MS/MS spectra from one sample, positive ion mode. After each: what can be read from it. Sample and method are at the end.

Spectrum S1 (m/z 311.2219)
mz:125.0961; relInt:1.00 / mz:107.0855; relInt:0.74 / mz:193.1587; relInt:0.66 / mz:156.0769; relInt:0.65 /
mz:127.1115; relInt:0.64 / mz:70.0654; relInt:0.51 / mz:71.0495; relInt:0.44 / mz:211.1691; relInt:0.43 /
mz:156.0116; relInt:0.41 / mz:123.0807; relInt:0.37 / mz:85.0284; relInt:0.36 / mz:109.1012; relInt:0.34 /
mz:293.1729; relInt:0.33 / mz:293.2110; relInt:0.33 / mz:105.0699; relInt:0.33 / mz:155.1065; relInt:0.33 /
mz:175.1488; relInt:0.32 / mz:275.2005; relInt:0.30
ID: Mass differences fit H2O to 293.2110, 2 H2O to 275.2005. By mass alone: 155.1065 C9H15O2+, 127.1115 C8H15O+, 125.0961 C8H13O+, 123.0807 C8H11O+, 109.1012 C8H13+, 107.0855 C8H11+, 105.0699 C8H9+, 85.0284 C4H5O2+, 71.0495 C4H7O+, 70.0654 C4H8N+. Possible markers: 70.0654 (proline immonium). Eluted at 211 s.

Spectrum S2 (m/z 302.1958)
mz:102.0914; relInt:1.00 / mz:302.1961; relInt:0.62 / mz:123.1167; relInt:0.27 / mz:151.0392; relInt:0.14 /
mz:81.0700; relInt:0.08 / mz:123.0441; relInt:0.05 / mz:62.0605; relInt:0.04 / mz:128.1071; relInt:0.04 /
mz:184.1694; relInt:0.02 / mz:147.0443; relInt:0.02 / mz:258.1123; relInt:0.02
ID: Tentatively CC1(C)CC(OC(=O)CCC(=O)O)CC(C)(C)N1CCO (C15H27NO5, [M+H]+). Eluted at 45 s.
Chance of each structure for C15H27NO5 [M+H]+: CC1(C)CC(OC(=O)CCC(=O)O)CC(C)(C)N1CCO: 64%; CC1(C)CC(O)CC(C)(C)N1CCOC(=O)CCC(=O)O: 5%; CCON1C(C)(C)CC(OC(=O)CCC(=O)O)CC1(C)C: 4%; CC(O)N1C(C)(C)CC(OC(=O)CCC(=O)O)CC1(C)C: 3%; none of these: 24%
Peak formulas, by exact mass: 62.0605: C2H8NO+; 81.0700: C6H9+; 102.0914: C5H12NO+; 123.0441: C7H7O2+; 123.1167: C9H15+; 151.0392: C8H7O3+; 302.1961: C15H28NO5+ precursor

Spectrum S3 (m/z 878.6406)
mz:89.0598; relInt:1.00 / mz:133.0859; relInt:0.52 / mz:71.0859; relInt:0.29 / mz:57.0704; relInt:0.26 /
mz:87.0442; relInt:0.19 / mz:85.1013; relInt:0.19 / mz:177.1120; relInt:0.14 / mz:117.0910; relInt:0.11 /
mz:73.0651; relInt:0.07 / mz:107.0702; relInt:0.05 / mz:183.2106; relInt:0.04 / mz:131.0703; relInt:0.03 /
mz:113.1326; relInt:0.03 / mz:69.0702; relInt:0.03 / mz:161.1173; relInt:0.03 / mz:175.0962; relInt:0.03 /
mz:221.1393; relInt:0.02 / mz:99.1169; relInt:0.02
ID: Tentatively CCCCCCCCCCCCCOCCOCCOCCOCCOCCOCCOCCOCCOCCOCCOCCOCCOCCOCCOCCO or a related isomer (C43H88O16, [M+NH4]+). Likely class: Organooxygen compounds. Eluted at 358 s.
Chance of each structure for C43H88O16 [M+NH4]+: CCCCCCCCCCCCCOCCOCCOCCOCCOCCOCCOCCOCCOCCOCCOCCOCCOCCOCCOCCO: 28%; CC(C)CCCCCCCCCCOCCOCCOCCOCCOCCOCCOCCOCCOCCOCCOCCOCCOCCOCCOCCO: 7%; none of these: 65%
Peak formulas, by exact mass: 57.0704: C4H9+; 71.0859: C5H11+; 73.0651: C4H9O+; 85.1013: C6H13+; 87.0442: C4H7O2+; 89.0598: C4H9O2+; 107.0702: C4H11O3+; 117.0910: C6H13O2+; 133.0859: C6H13O3+; 177.1120: C8H17O4+

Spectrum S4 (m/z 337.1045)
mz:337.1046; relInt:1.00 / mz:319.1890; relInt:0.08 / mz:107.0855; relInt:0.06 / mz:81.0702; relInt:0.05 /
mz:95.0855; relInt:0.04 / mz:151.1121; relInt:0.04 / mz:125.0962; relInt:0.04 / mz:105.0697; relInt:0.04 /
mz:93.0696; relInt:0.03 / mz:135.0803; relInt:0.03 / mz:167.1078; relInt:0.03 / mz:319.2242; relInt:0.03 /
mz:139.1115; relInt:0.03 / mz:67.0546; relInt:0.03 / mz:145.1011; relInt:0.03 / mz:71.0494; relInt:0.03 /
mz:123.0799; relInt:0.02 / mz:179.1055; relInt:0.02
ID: Tentative composition C18H18NaO5+. A better scan would help confirm this. Eluted at 231 s.
Peak formulas, by exact mass: 67.0546: C5H7+; 71.0494: C4H7O+; 81.0702: C6H9+; 93.0696: C7H9+; 95.0855: C7H11+; 105.0697: C8H9+; 107.0855: C8H11+; 123.0799: C8H11O+; 125.0962: C8H13O+; 135.0803: C9H11O+; 145.1011: C11H13+; 151.1121: C10H15O+; 337.1046: C18H18NaO5+ precursor

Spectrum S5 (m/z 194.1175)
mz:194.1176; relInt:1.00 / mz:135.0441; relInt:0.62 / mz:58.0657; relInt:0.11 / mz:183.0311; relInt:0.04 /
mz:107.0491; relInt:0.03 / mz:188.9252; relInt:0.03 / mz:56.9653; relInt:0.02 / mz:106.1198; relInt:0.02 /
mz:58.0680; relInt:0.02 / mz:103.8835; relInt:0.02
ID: Likely formula C11H16NO2 ([M]+, ion C11H16NO2+). Eluted at 90 s.
Chance of each structure for C11H16NO2 [M]+: (4-carboxyphenyl)methyl-trimethylazanium, C[N+](C)(C)Cc1ccc(C(=O)O)cc1: 51%; (3-carboxyphenyl)methyl-trimethylazanium, C[N+](C)(C)Cc1cccc(C(=O)O)c1: 6%; none of these: 43%
Peak formulas, by exact mass: 58.0657: C3H8N+; 107.0491: C7H7O+ (C4H9NO lost); 135.0441: C8H7O2+ (C3H9N lost); 194.1176: C11H16NO2+ precursor

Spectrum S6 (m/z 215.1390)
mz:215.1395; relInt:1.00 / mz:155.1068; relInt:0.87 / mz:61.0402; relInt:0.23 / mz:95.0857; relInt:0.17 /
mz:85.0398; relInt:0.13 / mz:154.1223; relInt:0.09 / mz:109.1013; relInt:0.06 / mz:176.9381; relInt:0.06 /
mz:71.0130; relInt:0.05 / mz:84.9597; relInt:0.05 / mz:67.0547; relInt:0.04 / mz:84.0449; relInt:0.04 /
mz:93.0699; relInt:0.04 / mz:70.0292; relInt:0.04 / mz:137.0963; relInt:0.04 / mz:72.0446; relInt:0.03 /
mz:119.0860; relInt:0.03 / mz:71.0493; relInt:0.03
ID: Tentatively Dethiobiotin, CC1NC(=O)NC1CCCCCC(=O)O (C10H18N2O3, [M+H]+). Eluted at 127 s.
Chance of each structure for C10H18N2O3 [M+H]+: Dethiobiotin, CC1NC(=O)NC1CCCCCC(=O)O: 58%; none of these: 42%
Peak formulas, by exact mass: 67.0547: C5H7+; 70.0292: C3H4NO+; 71.0130: C3H3O2+; 84.0449: C4H6NO+; 85.0398: C3H5N2O+; 93.0699: C7H9+; 95.0857: C7H11+; 109.1013: C8H13+; 137.0963: C9H13O+ (CH6N2O2 lost); 154.1223: C9H16NO+ (CH3NO2 lost); 155.1068: C9H15O2+ (CH4N2O lost); 215.1395: C10H19N2O3+ precursor

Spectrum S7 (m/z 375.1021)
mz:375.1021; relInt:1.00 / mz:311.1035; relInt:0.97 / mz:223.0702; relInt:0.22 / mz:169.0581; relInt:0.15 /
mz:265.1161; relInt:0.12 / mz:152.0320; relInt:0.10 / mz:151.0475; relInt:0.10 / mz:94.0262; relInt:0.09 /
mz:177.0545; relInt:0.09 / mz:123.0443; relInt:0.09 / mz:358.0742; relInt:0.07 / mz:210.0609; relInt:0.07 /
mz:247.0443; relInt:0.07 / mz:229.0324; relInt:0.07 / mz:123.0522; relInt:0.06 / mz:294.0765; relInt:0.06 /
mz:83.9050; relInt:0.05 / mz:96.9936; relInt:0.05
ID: Likely formula C13H24N2O5S2 ([M+Na]+, ion C13H24N2NaO5S2+). Likely class: Carboxylic acids and derivatives. Eluted at 38 s.
Peak formulas, by exact mass: 94.0262: C3H5NNaO+; 123.0443: C7H7O2+; 123.0522: C4H8N2NaO+; 151.0475: C5H8N2NaO2+; 152.0320: C5H7NNaO3+; 169.0581: C5H10N2NaO3+; 177.0545: C10H9O3+; 229.0324: C8H14NaO2S2+; 247.0443: C8H16NaO3S2+; 265.1161: C11H18N2NaO4+; 311.1035: C12H20N2NaO4S+ (CH4OS lost); 358.0742: C13H21NNaO5S2+ (NH3 lost); 375.1021: C13H24N2NaO5S2+ precursor

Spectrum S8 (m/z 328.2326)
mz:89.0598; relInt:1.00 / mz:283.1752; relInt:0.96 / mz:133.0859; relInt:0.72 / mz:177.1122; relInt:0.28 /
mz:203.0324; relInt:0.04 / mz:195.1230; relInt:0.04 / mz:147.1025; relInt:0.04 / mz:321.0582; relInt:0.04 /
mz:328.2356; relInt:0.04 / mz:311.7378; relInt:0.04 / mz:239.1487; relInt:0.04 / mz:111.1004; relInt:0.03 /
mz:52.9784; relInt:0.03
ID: Tentatively CCOCCOCCOCCOCCOCCOCCO (C14H30O7, [M+NH4]+). Eluted at 71 s.
Chance of each structure for C14H30O7 [M+NH4]+: CCOCCOCCOCCOCCOCCOCCO: 63%; none of these: 37%
Peak formulas, by exact mass: 89.0598: C4H9O2+; 133.0859: C6H13O3+; 177.1122: C8H17O4+; 283.1752: C12H27O7+ (C2H7N lost); 328.2356: C14H34NO7+ precursor

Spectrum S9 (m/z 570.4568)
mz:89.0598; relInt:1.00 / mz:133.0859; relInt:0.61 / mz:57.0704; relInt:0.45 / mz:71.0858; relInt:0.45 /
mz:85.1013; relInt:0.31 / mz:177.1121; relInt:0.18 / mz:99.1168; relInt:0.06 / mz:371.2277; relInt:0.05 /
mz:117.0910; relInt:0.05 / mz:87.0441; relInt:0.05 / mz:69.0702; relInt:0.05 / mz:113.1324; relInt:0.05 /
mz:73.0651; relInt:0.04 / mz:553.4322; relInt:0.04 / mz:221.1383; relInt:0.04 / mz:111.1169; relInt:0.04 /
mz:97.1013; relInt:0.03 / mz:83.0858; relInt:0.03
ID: Tentatively CCCCCCCCCCCCCOCCOCCOCCOCCOCCOCCOCCOCCO or a related isomer (C29H60O9, [M+NH4]+). Likely class: Organooxygen compounds. Eluted at 346 s.
Chance of each structure for C29H60O9 [M+NH4]+: CCCCCCCCCCCCCOCCOCCOCCOCCOCCOCCOCCOCCO: 41%; CC(C)CCCCCCCCCCOCCOCCOCCOCCOCCOCCOCCOCCO: 10%; none of these: 49%
Peak formulas, by exact mass: 57.0704: C4H9+; 69.0702: C5H9+; 71.0858: C5H11+; 73.0651: C4H9O+; 85.1013: C6H13+; 87.0441: C4H7O2+; 89.0598: C4H9O2+; 99.1168: C7H15+; 113.1324: C8H17+; 117.0910: C6H13O2+; 133.0859: C6H13O3+; 177.1121: C8H17O4+; 371.2277: C16H35O9+

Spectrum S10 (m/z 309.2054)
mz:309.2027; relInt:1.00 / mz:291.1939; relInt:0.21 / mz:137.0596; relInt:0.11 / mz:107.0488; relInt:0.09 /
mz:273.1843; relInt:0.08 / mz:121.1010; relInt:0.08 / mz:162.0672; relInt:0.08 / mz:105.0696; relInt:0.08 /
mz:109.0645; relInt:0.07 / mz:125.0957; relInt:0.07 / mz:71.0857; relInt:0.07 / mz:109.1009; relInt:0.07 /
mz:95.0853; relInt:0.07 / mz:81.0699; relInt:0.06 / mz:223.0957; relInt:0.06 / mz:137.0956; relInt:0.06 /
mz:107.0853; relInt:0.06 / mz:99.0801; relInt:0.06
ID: Mass differences fit H2O to 291.1939, 2 H2O to 273.1843. By mass alone: 121.1010 C9H13+, 109.1009 C8H13+, 109.0645 C7H9O+, 107.0853 C8H11+, 107.0488 C7H7O+, 105.0696 C8H9+, 95.0853 C7H11+, 81.0699 C6H9+, 71.0857 C5H11+. Eluted at 220 s.

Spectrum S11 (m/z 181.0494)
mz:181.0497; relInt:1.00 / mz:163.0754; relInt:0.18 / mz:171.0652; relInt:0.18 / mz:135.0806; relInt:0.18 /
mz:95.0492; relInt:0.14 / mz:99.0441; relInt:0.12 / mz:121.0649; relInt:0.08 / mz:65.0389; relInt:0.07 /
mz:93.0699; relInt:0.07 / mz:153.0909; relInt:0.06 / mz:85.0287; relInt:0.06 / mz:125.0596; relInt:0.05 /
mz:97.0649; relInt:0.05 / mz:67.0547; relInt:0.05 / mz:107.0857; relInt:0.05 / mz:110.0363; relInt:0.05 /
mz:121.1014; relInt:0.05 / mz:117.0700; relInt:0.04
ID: Composition C9H9O4+; not identified further. Eluted at 107 s.
Peak formulas, by exact mass: 65.0389: C5H5+; 67.0547: C5H7+; 85.0287: C4H5O2+ (C5H4O2 lost); 93.0699: C7H9+ (C2O4 lost); 95.0492: C6H7O+ (C3H2O3 lost); 97.0649: C6H9O+ (C3O3 lost); 99.0441: C5H7O2+ (C4H2O2 lost); 110.0363: C6H6O2+•; 125.0596: C7H9O2+ (C2O2 lost); 181.0497: C9H9O4+ precursor

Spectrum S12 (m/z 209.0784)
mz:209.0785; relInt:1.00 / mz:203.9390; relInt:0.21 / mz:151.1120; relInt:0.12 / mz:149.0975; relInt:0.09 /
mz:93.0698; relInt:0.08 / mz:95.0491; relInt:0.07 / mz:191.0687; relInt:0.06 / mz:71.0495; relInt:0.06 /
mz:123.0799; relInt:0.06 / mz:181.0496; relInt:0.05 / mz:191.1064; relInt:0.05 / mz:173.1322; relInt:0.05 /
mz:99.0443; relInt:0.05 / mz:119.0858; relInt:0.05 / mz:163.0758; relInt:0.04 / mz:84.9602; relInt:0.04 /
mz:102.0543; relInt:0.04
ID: Tentative composition C9H14NaO4+. A better scan would help confirm this. Eluted at 58 s.

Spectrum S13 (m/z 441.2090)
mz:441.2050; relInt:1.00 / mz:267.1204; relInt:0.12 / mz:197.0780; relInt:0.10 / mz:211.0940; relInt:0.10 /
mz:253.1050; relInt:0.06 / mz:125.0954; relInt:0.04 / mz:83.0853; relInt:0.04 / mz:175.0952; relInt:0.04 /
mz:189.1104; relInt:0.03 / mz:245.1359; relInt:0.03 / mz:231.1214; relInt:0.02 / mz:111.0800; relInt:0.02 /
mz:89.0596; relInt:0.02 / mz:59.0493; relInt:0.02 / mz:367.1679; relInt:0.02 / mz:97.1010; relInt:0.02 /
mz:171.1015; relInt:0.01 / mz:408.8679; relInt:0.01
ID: By mass alone: 171.1015 C9H15O3+, 97.1010 C7H13+, 89.0596 C4H9O2+, 83.0853 C6H11+, 59.0493 C3H7O+. Possible markers: 89.0596 (polyethylene glycol unit). Eluted at 225 s.

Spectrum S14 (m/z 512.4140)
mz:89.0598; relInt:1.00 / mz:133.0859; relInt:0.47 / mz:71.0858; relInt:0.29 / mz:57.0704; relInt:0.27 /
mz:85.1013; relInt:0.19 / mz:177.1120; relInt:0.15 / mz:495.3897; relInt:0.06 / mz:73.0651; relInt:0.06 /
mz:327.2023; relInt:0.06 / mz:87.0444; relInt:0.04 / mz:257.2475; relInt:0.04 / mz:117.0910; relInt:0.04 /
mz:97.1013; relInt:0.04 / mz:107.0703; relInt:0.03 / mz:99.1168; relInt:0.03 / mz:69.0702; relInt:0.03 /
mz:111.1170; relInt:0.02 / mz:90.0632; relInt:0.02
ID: Tentatively Dodecylheptaglycol, CCCCCCCCCCCCOCCOCCOCCOCCOCCOCCOCCO or a related isomer (C26H54O8, [M+NH4]+). Likely class: Organooxygen compounds. Eluted at 353 s.
Chance of each structure for C26H54O8 [M+NH4]+: Dodecylheptaglycol, CCCCCCCCCCCCOCCOCCOCCOCCOCCOCCOCCO: 54%; none of these: 46%
Peak formulas, by exact mass: 57.0704: C4H9+; 71.0858: C5H11+; 73.0651: C4H9O+; 85.1013: C6H13+; 87.0444: C4H7O2+; 89.0598: C4H9O2+; 117.0910: C6H13O2+; 133.0859: C6H13O3+; 177.1120: C8H17O4+; 257.2475: C16H33O2+; 327.2023: C14H31O8+; 495.3897: C26H55O8+ (NH3 lost)

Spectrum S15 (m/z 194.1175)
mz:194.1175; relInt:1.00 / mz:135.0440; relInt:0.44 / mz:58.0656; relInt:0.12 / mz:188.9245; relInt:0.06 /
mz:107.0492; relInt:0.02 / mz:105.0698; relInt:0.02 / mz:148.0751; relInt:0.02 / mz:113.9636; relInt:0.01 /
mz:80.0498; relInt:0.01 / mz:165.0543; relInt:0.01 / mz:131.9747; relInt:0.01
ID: Likely formula C11H16NO2 ([M]+, ion C11H16NO2+). Eluted at 42 s.
Chance of each structure for C11H16NO2 [M]+: (4-carboxyphenyl)methyl-trimethylazanium, C[N+](C)(C)Cc1ccc(C(=O)O)cc1: 51%; (3-carboxyphenyl)methyl-trimethylazanium, C[N+](C)(C)Cc1cccc(C(=O)O)c1: 6%; none of these: 43%
Peak formulas, by exact mass: 58.0656: C3H8N+; 105.0698: C8H9+ (C3H7NO2 lost); 107.0492: C7H7O+ (C4H9NO lost); 135.0440: C8H7O2+ (C3H9N lost); 194.1175: C11H16NO2+ precursor

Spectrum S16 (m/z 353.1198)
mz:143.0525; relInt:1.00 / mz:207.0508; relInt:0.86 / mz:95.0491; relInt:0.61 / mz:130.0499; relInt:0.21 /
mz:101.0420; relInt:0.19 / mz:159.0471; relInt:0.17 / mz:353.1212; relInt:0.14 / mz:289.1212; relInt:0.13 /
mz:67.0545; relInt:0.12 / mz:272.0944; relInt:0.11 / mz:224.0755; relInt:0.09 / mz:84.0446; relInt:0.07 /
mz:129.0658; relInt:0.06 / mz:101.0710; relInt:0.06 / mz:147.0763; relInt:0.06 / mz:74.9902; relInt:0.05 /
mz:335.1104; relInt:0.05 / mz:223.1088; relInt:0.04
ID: Likely formula C13H24N2O5S2 ([M+H]+, ion C13H25N2O5S2+). Eluted at 53 s.
Peak formulas, by exact mass: 67.0545: C5H7+; 74.9902: C2H3OS+; 84.0446: C4H6NO+; 95.0491: C6H7O+; 101.0420: C5H9S+; 101.0710: C4H9N2O+; 129.0658: C5H9N2O2+; 130.0499: C5H8NO3+; 143.0525: C7H11OS+; 147.0763: C5H11N2O3+; 159.0471: C7H11O2S+; 207.0508: C8H15O2S2+; 223.1088: C11H15N2O3+; 272.0944: C12H18NO4S+ (CH7NOS lost); 289.1212: C12H21N2O4S+ (CH4OS lost); 335.1104: C13H23N2O4S2+ (H2O lost); 353.1212: C13H25N2O5S2+ precursor

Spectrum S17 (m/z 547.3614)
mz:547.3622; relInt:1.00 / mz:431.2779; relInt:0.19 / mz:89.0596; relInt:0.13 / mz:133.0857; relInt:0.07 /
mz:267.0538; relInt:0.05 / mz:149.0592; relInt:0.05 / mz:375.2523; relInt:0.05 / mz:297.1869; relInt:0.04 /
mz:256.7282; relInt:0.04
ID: Tentative composition C30H52NaO7+. A better scan would help confirm this. Eluted at 295 s.
Peak formulas, by exact mass: 149.0592: C9H9O2+; 375.2523: C23H35O4+; 431.2779: C24H40NaO5+; 547.3622: C30H52NaO7+ precursor

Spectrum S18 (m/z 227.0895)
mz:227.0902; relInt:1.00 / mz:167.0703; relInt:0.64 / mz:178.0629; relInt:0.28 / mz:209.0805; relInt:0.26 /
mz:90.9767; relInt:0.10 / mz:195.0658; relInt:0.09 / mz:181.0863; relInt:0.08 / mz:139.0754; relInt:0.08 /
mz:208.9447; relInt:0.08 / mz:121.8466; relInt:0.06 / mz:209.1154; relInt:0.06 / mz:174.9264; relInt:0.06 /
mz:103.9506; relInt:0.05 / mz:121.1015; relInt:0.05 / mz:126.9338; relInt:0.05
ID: Tentative composition C11H15O5+. Eluted at 114 s.
Peak formulas, by exact mass: 121.1015: C9H13+; 139.0754: C8H11O2+ (C3H4O3 lost); 167.0703: C9H11O3+ (C2H4O2 lost); 178.0629: C10H10O3+•; 181.0863: C10H13O3+ (CH2O2 lost); 195.0658: C10H11O4+ (CH4O lost); 209.0805: C11H13O4+ (H2O lost); 227.0902: C11H15O5+ precursor

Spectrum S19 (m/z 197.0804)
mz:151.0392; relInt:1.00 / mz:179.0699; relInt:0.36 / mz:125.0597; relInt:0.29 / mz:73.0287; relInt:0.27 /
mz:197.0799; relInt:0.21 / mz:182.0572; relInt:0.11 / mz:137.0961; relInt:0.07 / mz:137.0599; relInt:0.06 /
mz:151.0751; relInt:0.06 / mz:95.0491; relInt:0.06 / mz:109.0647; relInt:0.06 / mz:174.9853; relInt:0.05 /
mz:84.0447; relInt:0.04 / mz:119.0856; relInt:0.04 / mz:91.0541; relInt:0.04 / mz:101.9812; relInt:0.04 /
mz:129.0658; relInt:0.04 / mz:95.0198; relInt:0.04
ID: Tentatively beta-Hydroxypropiovanillone, COc1cc(C(=O)CCO)ccc1O (C10H12O4, [M+H]+). Eluted at 106 s.
Chance of each structure for C10H12O4 [M+H]+: beta-Hydroxypropiovanillone, COc1cc(C(=O)CCO)ccc1O: 57%; 3-hydroxy-1-(3-hydroxy-4-methoxyphenyl)propan-1-one, COc1ccc(C(=O)CCO)cc1O: 3%; none of these: 40%
Peak formulas, by exact mass: 73.0287: C3H5O2+; 95.0491: C6H7O+; 109.0647: C7H9O+ (C3H4O3 lost); 125.0597: C7H9O2+ (C3H4O2 lost); 137.0599: C8H9O2+ (C2H4O2 lost); 151.0392: C8H7O3+ (C2H6O lost); 151.0751: C9H11O2+ (CH2O2 lost); 179.0699: C10H11O3+ (H2O lost); 182.0572: C9H10O4+•; 197.0799: C10H13O4+ precursor

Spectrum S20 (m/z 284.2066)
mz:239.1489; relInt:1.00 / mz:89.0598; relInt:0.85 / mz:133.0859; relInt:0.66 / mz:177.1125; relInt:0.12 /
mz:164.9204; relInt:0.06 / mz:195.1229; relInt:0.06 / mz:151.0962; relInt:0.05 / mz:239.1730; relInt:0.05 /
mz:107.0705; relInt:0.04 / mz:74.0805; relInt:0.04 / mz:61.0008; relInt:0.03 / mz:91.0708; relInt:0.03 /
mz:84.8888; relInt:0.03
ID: Tentatively 3,6,9,12,15-Pentaoxaheptadecan-1-ol, CCOCCOCCOCCOCCOCCO (C12H26O6, [M+NH4]+). Likely class: Organooxygen compounds. Eluted at 53 s.
Chance of each structure for C12H26O6 [M+NH4]+: 3,6,9,12,15-Pentaoxaheptadecan-1-ol, CCOCCOCCOCCOCCOCCO: 54%; none of these: 46%
Peak formulas, by exact mass: 89.0598: C4H9O2+; 107.0705: C4H11O3+; 133.0859: C6H13O3+; 151.0962: C6H15O4+; 195.1229: C8H19O5+ (C4H11NO lost); 239.1489: C10H23O6+ (C2H7N lost)

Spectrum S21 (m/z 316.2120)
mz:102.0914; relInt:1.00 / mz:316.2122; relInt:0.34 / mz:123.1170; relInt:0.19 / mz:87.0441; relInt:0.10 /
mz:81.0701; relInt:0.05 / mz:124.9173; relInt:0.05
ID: Tentative composition C16H30NO5+. Eluted at 102 s.
Chance of each structure for C16H29NO5 [M+H]+: COC(=O)CCC(=O)OCCN1C(C)(C)CC(O)CC1(C)C: 12%; CC(=O)CC(NC(C)(C)C)(C(=O)OC(C)OC=O)C(C)(C)C: 5%; none of these: 83%
Peak formulas, by exact mass: 81.0701: C6H9+; 87.0441: C4H7O2+; 102.0914: C5H12NO+; 123.1170: C9H15+; 316.2122: C16H30NO5+ precursor

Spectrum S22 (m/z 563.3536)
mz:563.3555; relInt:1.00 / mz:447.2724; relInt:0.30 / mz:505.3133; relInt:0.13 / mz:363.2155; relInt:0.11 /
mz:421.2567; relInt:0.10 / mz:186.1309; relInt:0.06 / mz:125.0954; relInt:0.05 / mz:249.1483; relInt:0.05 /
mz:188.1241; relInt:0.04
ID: Likely formula C30H52O8 ([M+Na]+, ion C30H52NaO8+). Eluted at 259 s.
Chance of each structure for C30H52O8 [M+Na]+: CC(C)(O)C=CCC(C)(O)C1CCC(C)(C2CCC(C3(C)CCC(C(C)(O)CC=CC(C)(C)OO)O3)O2)O1: 24%; none of these: 76%
Peak formulas, by exact mass: 125.0954: C8H13O+; 249.1483: C15H21O3+; 421.2567: C22H38NaO6+; 447.2724: C24H40NaO6+; 505.3133: C27H46NaO7+ (C3H6O lost); 563.3555: C30H52NaO8+ precursor

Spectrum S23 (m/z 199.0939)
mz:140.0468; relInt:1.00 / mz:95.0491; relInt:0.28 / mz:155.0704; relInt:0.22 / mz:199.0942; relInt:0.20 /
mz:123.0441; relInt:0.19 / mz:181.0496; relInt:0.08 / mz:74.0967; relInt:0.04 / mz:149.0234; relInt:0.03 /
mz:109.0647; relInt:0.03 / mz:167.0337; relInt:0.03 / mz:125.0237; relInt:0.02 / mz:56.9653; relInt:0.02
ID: Composition C8H16NaO4+; not identified further. This ion alone may not settle the call. Some main peaks are unassigned, so the spectrum may be mixed. Eluted at 51 s.

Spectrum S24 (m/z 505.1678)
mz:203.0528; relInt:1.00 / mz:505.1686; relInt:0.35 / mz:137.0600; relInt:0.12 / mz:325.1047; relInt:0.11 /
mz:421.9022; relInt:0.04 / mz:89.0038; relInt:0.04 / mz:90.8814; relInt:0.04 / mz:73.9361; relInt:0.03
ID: Tentatively Hovetrichoside A, COc1cc(C(CO)C(OC2OC(CO)C(O)C(O)C2O)c2ccc(O)c(OC)c2)ccc1O or a related isomer (C23H30O11, [M+Na]+). Eluted at 108 s.
Chance of each structure for C23H30O11 [M+Na]+: Hovetrichoside A, COc1cc(C(CO)C(OC2OC(CO)C(O)C(O)C2O)c2ccc(O)c(OC)c2)ccc1O: 60%; none of these: 40%
Peak formulas, by exact mass: 137.0600: C8H9O2+; 203.0528: C6H12NaO6+; 325.1047: C17H18NaO5+; 505.1686: C23H30NaO11+ precursor

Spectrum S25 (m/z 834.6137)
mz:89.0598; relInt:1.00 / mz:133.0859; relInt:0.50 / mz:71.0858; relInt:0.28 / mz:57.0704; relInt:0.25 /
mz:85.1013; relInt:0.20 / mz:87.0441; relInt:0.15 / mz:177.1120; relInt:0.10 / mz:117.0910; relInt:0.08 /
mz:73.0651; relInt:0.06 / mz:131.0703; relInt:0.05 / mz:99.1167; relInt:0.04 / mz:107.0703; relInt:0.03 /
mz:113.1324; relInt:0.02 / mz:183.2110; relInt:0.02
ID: Likely formula C41H84O15 ([M+NH4]+, ion C41H88NO15+). Likely class: Organooxygen compounds. Eluted at 359 s.
Chance of each structure for C41H84O15 [M+NH4]+: CCCCCCCCCCCCCOCCOCCOCCOCCOCCOCCOCCOCCOCCOCCOCCOCCOCCOCCO: 28%; CC(C)CCCCCCCCCCOCCOCCOCCOCCOCCOCCOCCOCCOCCOCCOCCOCCOCCOCCO: 6%; none of these: 66%
Peak formulas, by exact mass: 57.0704: C4H9+; 71.0858: C5H11+; 73.0651: C4H9O+; 85.1013: C6H13+; 87.0441: C4H7O2+; 89.0598: C4H9O2+; 117.0910: C6H13O2+; 131.0703: C6H11O3+; 133.0859: C6H13O3+; 177.1120: C8H17O4+

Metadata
Organism: Homo sapiens
Acquired on: Q Exactive
Preparation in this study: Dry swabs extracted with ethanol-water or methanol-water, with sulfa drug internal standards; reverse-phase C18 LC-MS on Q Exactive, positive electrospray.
Sample metadata: extract: ethanol-water (1:1); material: skin swab; method: C18 reverse phase, positive ESI, Q Exactive; clinical group: Staphylococcus aureus device infection; treatment: bacteriophage therapy with antibiotics
Project: Bacteriophage
Tags: Bacteriophage, Bacteria, Infection, Swabs, Human, metabolomics
